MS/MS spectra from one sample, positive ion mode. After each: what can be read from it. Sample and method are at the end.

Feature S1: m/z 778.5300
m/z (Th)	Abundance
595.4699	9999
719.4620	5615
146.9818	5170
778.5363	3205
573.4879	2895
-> Ion formula probably C42H78NNaO8P+. RT = 17.4 min.
Fragment ions: 146.9818 C2H5NaO4P+ | 573.4879 C37H65O4+ | 719.4620 C39H69NaO8P+ (loss of C3H9N) | 778.5363 C42H78NNaO8P+ precursor

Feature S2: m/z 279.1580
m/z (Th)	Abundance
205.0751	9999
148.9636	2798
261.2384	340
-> The ion is C16H23O4+. A better scan would help confirm this. Much of the strong signal is not assigned to this ion. RT = 17.6 min

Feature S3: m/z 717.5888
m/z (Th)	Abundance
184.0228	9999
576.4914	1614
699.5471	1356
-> Ion formula probably C40H82N2O6P+. A better scan would help confirm this. RT = 19.3 min

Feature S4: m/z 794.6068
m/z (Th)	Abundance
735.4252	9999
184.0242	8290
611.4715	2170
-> Ion formula probably C46H85NO7P+. A better scan would help confirm this. RT = 19.9 min

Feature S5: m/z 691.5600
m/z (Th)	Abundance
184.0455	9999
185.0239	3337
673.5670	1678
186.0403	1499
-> Reads as inorganic or metal-containing ion. A better scan would help confirm this. RT = 17.1 min

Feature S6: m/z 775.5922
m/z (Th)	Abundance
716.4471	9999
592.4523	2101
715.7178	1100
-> Ion formula probably C42H84N2O8P+. A better scan would help confirm this. Much of the strong signal is not assigned to this ion. RT = 19.4 min

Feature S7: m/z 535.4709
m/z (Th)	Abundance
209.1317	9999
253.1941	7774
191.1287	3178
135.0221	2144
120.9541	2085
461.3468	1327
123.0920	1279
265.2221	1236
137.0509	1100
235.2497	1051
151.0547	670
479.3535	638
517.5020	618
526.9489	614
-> Ion formula probably C34H63O4+. RT = 18.0 min.
Fragment ions: 209.1317 C16H17+ | 253.1941 C19H25+

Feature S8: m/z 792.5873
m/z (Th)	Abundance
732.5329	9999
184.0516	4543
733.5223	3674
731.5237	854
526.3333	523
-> Ion formula probably C46H83NO7P+. RT = 19.9 min.
Fragment ions: 732.5329 C43H75NO6P+ (loss of C3H8O)

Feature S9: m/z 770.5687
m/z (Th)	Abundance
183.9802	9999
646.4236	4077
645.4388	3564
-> Ion formula probably C43H81NO8P+. A better scan would help confirm this. RT = 18.1 min

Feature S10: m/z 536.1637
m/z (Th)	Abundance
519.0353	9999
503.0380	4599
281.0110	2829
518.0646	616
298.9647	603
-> Reads as siloxane background ion. A better scan would help confirm this. RT = 18.4 min

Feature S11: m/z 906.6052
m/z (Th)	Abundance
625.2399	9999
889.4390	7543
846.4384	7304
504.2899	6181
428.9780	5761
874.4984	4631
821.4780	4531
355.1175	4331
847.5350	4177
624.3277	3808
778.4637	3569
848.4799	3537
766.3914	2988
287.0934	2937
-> Ion formula probably C47H89NO13P+. Much of the strong signal is not assigned to this ion. RT = 17.8 min

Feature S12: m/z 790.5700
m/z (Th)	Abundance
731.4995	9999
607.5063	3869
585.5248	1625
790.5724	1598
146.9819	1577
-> Likely formula C44H82NO7P ([M+Na]+, ion C44H82NNaO7P+). Likely class: Glycerophospholipids. RT = 19.9 min.
Fragment ions: 146.9819 C2H5NaO4P+ | 585.5248 C39H69O3+ | 731.4995 C41H73NaO7P+ (loss of C3H9N) | 790.5724 C44H82NNaO7P+ precursor

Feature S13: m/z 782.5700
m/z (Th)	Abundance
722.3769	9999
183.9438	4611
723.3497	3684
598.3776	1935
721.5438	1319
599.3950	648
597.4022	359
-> Ion formula probably C44H81NO8P+. A better scan would help confirm this. Much of the strong signal is not assigned to this ion. RT = 19.2 min

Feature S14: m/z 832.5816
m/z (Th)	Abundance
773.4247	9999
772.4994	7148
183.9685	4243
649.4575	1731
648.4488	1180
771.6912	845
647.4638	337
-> Ion formula probably C48H83NO8P+. A better scan would help confirm this. Much of the strong signal is not assigned to this ion. RT = 18.8 min

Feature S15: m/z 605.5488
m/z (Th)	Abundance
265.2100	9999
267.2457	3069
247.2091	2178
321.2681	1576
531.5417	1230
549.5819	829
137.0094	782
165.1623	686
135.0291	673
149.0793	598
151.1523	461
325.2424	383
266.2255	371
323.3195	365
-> The ion is C39H73O4+. A better scan would help confirm this. Much of the strong signal is not assigned to this ion. RT = 18.6 min

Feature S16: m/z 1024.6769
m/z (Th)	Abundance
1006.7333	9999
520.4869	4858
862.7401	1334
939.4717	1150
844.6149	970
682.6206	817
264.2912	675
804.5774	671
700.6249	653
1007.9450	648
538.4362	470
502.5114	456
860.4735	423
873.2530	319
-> Ion formula probably C52H98NO18+. A better scan would help confirm this. Much of the strong signal is not assigned to this ion. RT = 17.7 min

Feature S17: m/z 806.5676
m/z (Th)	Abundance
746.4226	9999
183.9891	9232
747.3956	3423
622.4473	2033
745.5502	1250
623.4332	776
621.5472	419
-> Ion formula probably C46H81NO8P+. Much of the strong signal is not assigned to this ion. RT = 17.5 min

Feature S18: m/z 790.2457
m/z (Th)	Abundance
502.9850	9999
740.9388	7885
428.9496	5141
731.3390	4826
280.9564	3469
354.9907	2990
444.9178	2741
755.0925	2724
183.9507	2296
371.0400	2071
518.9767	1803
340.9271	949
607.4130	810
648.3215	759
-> Reads as siloxane background ion. A better scan would help confirm this. RT = 17.1 min

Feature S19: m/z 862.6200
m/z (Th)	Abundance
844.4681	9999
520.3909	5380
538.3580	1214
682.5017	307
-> Ion formula probably C46H88NO13+. A better scan would help confirm this. Much of the strong signal is not assigned to this ion. RT = 18.3 min

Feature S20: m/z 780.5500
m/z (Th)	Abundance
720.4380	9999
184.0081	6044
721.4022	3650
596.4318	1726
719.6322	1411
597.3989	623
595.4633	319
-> Ion formula probably C44H79NO8P+. A better scan would help confirm this. Much of the strong signal is not assigned to this ion. RT = 17.6 min

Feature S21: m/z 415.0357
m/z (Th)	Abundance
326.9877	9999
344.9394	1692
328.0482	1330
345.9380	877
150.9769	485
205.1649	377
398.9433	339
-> Reads as inorganic or metal-containing ion. A better scan would help confirm this. RT = 18.5 min

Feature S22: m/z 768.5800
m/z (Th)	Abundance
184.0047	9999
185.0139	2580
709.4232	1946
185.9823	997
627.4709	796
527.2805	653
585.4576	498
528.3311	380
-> Ion formula probably C44H81NO7P+. The selected precursor is its M+2 isotope peak. RT = 19.7 min

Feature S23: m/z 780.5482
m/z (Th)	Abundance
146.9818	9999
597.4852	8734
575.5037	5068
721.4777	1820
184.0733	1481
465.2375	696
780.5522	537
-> Likely formula C42H80NO8P ([M+Na]+, ion C42H80NNaO8P+). Likely class: Glycerophospholipids. RT = 19.2 min.
Fragment ions: 146.9818 C2H5NaO4P+ | 465.2375 C23H39NaO6P+ | 575.5037 C37H67O4+ | 721.4777 C39H71NaO8P+ (loss of C3H9N) | 780.5522 C42H80NNaO8P+ precursor

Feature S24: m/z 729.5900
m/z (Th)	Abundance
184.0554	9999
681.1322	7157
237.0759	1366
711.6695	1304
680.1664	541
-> Ion formula probably C41H82N2O6P+. A better scan would help confirm this. Much of the strong signal is not assigned to this ion. RT = 18.5 min

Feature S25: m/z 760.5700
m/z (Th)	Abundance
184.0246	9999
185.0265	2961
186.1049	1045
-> Ion formula probably C45H78NO8+. RT = 19.3 min.
Fragment ions: 184.0246 C7H6NO5+

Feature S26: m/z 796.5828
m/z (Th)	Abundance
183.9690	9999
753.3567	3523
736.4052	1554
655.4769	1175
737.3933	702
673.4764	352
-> Ion formula probably C45H83NO8P+. A better scan would help confirm this. Much of the strong signal is not assigned to this ion. RT = 19.8 min

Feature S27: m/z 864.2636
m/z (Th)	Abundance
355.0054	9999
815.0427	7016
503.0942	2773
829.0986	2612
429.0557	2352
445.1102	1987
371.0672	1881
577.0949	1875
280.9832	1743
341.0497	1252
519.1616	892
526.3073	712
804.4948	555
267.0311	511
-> Reads as siloxane background ion. A better scan would help confirm this. RT = 18.7 min

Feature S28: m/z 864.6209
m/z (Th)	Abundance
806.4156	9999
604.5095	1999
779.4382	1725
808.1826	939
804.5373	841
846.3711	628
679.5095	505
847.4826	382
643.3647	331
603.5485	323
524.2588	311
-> Ion formula probably C46H90NO11S+. A better scan would help confirm this. Much of the strong signal is not assigned to this ion. RT = 17.2 min

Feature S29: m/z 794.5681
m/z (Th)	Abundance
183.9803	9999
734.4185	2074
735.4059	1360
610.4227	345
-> Ion formula probably C45H81NO8P+. A better scan would help confirm this. RT = 18.0 min

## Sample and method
Species: Homo sapiens
Acquired on: LTQ Velos ETD
Preparation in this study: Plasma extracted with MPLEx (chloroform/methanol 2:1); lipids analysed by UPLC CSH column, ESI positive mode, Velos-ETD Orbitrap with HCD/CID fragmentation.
Material: blood plasma
Clinical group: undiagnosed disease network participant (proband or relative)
Method: LC-MS/MS lipidomics, positive mode
Study: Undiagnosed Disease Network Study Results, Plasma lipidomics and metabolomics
